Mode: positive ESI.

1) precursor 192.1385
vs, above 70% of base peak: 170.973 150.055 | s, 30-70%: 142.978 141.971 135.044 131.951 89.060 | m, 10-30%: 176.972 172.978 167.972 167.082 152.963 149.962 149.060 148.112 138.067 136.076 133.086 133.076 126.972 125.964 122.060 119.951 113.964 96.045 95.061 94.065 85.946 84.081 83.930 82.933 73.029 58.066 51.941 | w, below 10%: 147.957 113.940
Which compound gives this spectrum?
Losses from the precursor: C4H8 to 136.076. Small ions: 148.112 C10H14N+, 136.076 C8H10NO+, 133.076 C8H9N2+, 122.060 C7H8NO+, 96.045 C5H6NO+, 94.065 C6H8N+, 84.081 C5H10N+, 58.066 C3H8N+. It comes off at 0.7 min.

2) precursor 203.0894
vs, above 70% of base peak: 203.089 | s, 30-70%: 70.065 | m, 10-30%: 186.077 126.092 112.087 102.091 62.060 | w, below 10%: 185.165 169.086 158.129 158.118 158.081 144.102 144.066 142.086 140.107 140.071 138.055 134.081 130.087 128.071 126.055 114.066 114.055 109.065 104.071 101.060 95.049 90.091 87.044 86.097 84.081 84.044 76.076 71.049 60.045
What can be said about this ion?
Small ions: 158.081 C7H12NO3+, 144.066 C6H10NO3+, 134.081 C5H12NO3+, 130.087 C6H12NO2+, 128.071 C6H10NO2+, 126.092 C7H12NO+, 126.055 C6H8NO2+, 114.066 C4H8N3O+, 112.087 C5H10N3+, 84.081 C5H10N+, 84.044 C4H6NO+, 70.065 C4H8N+, 62.060 C2H8NO+, 60.045 C2H6NO+. Often a marker: 84.081 (lysine or pipecolate immonium), 70.065 (proline immonium); isomers are possible. It comes off at 0.3 min.

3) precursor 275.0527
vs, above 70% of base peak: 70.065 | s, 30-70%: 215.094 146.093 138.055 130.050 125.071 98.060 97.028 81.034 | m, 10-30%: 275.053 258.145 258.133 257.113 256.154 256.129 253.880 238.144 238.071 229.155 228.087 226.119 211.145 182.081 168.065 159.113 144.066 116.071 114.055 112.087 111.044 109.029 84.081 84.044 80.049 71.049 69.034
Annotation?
Small ions: 168.065 C8H10NO3+, 144.066 C6H10NO3+, 138.055 C7H8NO2+, 130.050 C5H8NO3+, 125.071 C6H9N2O+, 116.071 C5H10NO2+, 114.055 C5H8NO2+, 112.087 C5H10N3+, 111.044 C6H7O2+, 109.029 C6H5O2+, 98.060 C5H8NO+, 97.028 C5H5O2+, 84.081 C5H10N+, 84.044 C4H6NO+, 81.034 C5H5O+, 80.049 C5H6N+, 71.049 C4H7O+, 70.065 C4H8N+, 69.034 C4H5O+. Often a marker: 84.081 (lysine or pipecolate immonium), 84.044 (glutamate or glutamine fragment), 70.065 (proline immonium); isomers are possible. It comes off at 0.3 min.

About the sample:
Species: Homo sapiens
Instrument: Q Exactive
Study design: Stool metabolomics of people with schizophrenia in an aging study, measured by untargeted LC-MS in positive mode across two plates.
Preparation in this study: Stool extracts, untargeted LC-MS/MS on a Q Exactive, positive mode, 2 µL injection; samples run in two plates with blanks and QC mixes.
Material: stool
Clinical group: schizophrenia
Method: positive mode, Q Exactive
Title: Schizophrenia and aging study
MassIVE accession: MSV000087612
